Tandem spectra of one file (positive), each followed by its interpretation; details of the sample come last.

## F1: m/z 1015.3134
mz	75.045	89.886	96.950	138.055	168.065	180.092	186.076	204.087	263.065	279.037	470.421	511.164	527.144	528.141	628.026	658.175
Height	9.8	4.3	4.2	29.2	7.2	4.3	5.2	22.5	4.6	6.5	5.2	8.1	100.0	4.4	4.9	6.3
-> Small ions: 168.065 C8H10NO3+, 138.055 C7H8NO2+, 75.045 C3H7O2+. No formula scored well. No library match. It comes off at 21 s.

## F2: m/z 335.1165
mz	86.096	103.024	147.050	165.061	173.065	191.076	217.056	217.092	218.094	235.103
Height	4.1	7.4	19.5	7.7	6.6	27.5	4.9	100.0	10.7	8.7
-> Ranked ion formulas (unconfirmed): C15H19N4O3S+, score 0.12. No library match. It comes off at 25 s.

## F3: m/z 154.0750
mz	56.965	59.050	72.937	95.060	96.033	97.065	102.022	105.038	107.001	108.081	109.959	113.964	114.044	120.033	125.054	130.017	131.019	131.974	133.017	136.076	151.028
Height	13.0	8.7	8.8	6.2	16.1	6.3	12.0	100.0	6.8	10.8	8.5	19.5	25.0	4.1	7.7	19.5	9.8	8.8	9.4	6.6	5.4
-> Small ions: 108.081 C7H10N+, 97.065 C6H9O+, 95.060 C5H7N2+, 59.050 C3H7O+. No formula scored well. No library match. It comes off at 32 s.

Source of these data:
Source: Homo sapiens
Instrument: Q Exactive
Study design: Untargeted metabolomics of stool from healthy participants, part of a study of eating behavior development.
Method: C18 RP-UHPLC, Q Exactive, positive mode
Clinical group: healthy
Extract: ethanol-water (9:1)
Material: stool
Data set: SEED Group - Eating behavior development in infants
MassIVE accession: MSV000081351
